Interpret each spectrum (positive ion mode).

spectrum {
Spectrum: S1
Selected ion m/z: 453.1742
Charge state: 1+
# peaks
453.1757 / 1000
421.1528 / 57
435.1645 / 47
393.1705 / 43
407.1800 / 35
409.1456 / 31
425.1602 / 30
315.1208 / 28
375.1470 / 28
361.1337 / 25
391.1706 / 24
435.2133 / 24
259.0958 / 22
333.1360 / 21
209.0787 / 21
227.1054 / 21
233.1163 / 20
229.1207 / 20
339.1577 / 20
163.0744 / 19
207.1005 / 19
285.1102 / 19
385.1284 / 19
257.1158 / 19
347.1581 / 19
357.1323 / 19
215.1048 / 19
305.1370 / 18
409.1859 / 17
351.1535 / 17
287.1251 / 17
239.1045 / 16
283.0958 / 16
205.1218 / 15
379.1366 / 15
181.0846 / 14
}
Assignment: Ion formula probably C22H29O10+. A better scan would help confirm this. Retention 6.0 min.

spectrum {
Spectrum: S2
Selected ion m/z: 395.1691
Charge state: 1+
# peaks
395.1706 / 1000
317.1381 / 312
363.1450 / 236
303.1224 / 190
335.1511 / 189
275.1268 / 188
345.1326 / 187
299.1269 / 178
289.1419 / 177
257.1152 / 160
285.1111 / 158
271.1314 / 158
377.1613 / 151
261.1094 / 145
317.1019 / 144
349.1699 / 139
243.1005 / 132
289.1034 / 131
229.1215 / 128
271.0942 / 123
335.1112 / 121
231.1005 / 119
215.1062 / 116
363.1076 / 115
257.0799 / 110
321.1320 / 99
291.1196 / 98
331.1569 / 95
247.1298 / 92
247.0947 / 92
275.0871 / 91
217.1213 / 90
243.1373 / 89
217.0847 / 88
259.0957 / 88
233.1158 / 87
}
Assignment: Mass differences fit C6H10O5 to 233.1158, C6H12O6 to 215.1062. No formula scored well. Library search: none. Retention 6.0 min.

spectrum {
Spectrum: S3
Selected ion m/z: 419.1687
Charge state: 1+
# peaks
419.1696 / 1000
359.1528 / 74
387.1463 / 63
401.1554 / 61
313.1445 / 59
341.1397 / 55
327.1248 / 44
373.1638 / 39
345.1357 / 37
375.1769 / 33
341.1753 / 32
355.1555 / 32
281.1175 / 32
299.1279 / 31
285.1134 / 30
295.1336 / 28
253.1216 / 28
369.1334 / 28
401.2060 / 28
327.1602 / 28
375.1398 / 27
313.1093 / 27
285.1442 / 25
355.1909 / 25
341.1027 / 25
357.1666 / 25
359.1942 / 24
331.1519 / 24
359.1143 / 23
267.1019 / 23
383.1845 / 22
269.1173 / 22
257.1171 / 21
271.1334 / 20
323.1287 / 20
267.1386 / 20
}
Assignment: Ion formula C22H27O8+; adduct and structure open. A better scan would help confirm this. Retention 6.0 min.

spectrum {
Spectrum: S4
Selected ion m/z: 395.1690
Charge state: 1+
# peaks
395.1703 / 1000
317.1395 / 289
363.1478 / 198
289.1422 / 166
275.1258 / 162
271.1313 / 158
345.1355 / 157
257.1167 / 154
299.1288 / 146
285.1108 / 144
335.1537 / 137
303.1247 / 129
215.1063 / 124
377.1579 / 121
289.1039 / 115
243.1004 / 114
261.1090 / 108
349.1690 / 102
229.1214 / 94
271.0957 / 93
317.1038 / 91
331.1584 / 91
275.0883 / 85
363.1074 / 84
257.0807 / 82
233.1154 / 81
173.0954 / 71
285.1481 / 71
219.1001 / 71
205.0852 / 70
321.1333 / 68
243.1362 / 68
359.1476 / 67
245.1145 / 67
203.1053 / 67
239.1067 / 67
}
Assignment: Ion formula C20H27O8+; adduct and structure open. A better scan would help confirm this. Retention 6.1 min.

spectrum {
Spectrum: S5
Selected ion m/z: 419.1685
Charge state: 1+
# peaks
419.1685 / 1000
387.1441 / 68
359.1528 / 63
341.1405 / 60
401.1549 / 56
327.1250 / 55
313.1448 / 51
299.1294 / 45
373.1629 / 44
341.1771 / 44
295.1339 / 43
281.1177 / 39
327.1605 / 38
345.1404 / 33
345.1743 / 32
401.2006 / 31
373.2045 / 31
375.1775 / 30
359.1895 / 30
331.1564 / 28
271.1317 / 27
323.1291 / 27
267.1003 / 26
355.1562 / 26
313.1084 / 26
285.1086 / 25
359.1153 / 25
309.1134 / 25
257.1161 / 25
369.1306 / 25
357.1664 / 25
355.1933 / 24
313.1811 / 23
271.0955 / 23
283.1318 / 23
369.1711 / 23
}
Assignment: Ion formula C22H27O8+; adduct and structure open. A better scan would help confirm this. Retention 6.1 min.

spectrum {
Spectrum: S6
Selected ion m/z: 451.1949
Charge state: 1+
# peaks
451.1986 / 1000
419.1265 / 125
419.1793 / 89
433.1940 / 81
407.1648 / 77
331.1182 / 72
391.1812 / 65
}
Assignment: Ion formula probably C23H31O9+. A better scan would help confirm this. Retention 6.2 min.

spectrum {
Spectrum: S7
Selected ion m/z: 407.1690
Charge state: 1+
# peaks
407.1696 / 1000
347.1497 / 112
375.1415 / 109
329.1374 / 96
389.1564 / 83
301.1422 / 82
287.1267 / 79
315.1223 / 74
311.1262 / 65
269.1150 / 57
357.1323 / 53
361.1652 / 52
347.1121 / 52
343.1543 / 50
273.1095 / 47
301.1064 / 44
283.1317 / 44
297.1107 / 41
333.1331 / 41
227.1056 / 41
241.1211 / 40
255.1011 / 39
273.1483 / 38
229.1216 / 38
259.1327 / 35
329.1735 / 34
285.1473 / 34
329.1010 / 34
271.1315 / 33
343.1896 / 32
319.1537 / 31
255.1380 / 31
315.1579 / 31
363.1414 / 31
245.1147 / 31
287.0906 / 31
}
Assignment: Likely formula C21H26O8 ([M+H]+, ion C21H27O8+). Retention 6.2 min.
Fragment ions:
- 407.1696: C21H27O8+ (precursor)
- 389.1564: C21H25O7+
- 375.1415: C20H23O7+
- 363.1414: C19H23O7+
- 357.1323: C20H21O6+
- 329.1735: C20H25O4+
- 329.1374: C19H21O5+
- 329.1010: C18H17O6+
- 315.1579: C19H23O4+
- 311.1262: C19H19O4+
- 301.1422: C18H21O4+
- 301.1064: C17H17O5+
- 297.1107: C18H17O4+
- 287.1267: C17H19O4+
- 287.0906: C16H15O5+
- 285.1473: C18H21O3+
- 283.1317: C18H19O3+
- 271.1315: C17H19O3+
- 269.1150: C17H17O3+
- 255.1011: C16H15O3+
- 241.1211: C16H17O2+
- 229.1216: C15H17O2+
- 227.1056: C15H15O2+

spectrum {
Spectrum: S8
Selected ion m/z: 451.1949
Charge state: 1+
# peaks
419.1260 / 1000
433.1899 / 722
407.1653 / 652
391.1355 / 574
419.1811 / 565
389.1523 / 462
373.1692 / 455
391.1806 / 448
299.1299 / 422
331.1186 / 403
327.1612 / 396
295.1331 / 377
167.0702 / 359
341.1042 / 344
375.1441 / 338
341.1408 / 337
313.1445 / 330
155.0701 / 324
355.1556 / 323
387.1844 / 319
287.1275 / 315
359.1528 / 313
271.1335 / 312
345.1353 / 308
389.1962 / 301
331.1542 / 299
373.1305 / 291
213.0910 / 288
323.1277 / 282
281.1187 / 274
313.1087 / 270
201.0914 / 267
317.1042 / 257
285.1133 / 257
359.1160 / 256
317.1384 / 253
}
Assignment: Ion formula C23H31O9+; adduct and structure open. A better scan would help confirm this. Retention 6.3 min.

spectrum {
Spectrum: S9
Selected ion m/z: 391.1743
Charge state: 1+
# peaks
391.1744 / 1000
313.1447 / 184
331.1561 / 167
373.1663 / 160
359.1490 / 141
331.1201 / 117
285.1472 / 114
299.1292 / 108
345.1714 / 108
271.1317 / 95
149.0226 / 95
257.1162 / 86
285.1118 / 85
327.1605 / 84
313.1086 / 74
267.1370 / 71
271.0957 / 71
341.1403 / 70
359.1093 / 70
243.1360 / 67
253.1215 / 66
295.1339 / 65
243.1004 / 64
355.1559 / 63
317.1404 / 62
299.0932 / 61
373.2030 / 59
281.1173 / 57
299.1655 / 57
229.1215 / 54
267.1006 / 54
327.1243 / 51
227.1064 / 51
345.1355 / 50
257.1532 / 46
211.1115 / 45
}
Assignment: Ion formula C21H27O7+; adduct and structure open. A better scan would help confirm this. Retention 6.3 min.

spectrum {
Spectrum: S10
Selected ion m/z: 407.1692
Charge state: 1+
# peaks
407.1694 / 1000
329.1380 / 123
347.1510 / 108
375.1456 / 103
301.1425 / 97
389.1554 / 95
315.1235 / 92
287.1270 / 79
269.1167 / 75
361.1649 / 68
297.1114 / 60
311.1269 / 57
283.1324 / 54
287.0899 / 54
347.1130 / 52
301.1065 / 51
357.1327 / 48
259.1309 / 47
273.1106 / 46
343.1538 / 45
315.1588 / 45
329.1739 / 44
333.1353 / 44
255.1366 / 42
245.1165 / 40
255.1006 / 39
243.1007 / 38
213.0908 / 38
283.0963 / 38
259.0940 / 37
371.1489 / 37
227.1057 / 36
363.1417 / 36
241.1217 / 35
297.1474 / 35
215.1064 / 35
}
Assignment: Likely formula C21H26O8 ([M+H]+, ion C21H27O8+). Retention 6.3 min.
Fragment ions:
- 407.1694: C21H27O8+ (precursor)
- 363.1417: C19H23O7+
- 329.1739: C20H25O4+
- 311.1269: C19H19O4+
- 301.1425: C18H21O4+
- 301.1065: C17H17O5+
- 297.1474: C19H21O3+
- 297.1114: C18H17O4+
- 287.1270: C17H19O4+
- 287.0899: C16H15O5+
- 283.1324: C18H19O3+
- 273.1106: C16H17O4+
- 269.1167: C17H17O3+
- 259.1309: C16H19O3+
- 255.1366: C17H19O2+
- 255.1006: C16H15O3+
- 245.1165: C15H17O3+
- 243.1007: C15H15O3+
- 241.1217: C16H17O2+
- 227.1057: C15H15O2+
- 215.1064: C14H15O2+
- 213.0908: C14H13O2+

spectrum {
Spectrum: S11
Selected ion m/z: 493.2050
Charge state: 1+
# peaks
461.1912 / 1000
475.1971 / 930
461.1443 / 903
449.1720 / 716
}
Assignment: Ion formula C25H33O10+; adduct and structure open. A better scan would help confirm this. Retention 6.3 min.

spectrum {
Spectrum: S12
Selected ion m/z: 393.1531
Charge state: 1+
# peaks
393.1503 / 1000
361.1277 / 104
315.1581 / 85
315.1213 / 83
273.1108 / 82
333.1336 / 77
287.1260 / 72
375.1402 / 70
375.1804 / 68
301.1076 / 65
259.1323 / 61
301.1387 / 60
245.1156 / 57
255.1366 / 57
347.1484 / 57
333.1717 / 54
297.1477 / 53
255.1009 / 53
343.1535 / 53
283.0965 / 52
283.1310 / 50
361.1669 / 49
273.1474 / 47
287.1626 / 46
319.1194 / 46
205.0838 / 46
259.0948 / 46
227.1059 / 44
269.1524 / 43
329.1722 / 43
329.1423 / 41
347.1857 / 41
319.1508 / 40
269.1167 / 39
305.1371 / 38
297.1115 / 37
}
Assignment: Ion formula probably C20H25O8+. Retention 6.4 min.
Fragment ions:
- 393.1503: C20H25O8+ (precursor)
- 315.1581: C19H23O4+
- 315.1213: C18H19O5+
- 305.1371: C17H21O5+
- 297.1477: C19H21O3+
- 297.1115: C18H17O4+
- 287.1626: C18H23O3+
- 287.1260: C17H19O4+
- 283.1310: C18H19O3+
- 273.1474: C17H21O3+
- 273.1108: C16H17O4+
- 269.1524: C18H21O2+
- 269.1167: C17H17O3+
- 259.1323: C16H19O3+
- 259.0948: C15H15O4+
- 255.1366: C17H19O2+
- 255.1009: C16H15O3+
- 245.1156: C15H17O3+
- 227.1059: C15H15O2+

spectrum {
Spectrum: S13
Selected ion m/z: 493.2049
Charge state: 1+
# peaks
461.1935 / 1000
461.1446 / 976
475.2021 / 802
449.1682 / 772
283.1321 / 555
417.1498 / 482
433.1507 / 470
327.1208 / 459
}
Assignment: Ion formula probably C25H33O10+. A better scan would help confirm this. Retention 6.4 min.

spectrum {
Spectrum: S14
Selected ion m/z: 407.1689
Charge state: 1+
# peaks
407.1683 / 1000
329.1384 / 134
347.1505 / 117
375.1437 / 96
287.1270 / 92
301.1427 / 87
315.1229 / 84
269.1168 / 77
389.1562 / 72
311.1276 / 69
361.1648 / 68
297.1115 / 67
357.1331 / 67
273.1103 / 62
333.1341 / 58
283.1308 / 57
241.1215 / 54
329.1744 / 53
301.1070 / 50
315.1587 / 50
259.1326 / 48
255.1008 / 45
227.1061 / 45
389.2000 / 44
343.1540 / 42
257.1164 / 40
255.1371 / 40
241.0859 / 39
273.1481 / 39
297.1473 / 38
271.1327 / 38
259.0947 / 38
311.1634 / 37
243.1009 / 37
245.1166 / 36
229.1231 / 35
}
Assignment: Likely formula C21H26O8 ([M+H]+, ion C21H27O8+). Retention 6.5 min.

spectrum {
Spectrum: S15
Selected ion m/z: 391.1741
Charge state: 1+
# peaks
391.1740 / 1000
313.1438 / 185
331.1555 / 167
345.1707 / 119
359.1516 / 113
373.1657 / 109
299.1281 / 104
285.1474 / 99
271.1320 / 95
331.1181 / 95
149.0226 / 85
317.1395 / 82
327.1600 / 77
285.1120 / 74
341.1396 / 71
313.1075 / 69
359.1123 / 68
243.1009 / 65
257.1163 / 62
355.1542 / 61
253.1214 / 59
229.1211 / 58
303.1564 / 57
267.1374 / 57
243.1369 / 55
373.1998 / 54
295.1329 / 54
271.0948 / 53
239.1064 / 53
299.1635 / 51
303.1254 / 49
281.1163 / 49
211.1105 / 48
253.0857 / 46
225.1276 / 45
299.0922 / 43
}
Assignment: Ion formula C21H27O7+; adduct and structure open. A better scan would help confirm this. Retention 6.5 min.

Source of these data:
Source given for the study: environmental samples
MS platform: Q Exactive
Run details: material: deep seawater dissolved organic matter; setting: California Current Ecosystem, deep water (>500 m)
Data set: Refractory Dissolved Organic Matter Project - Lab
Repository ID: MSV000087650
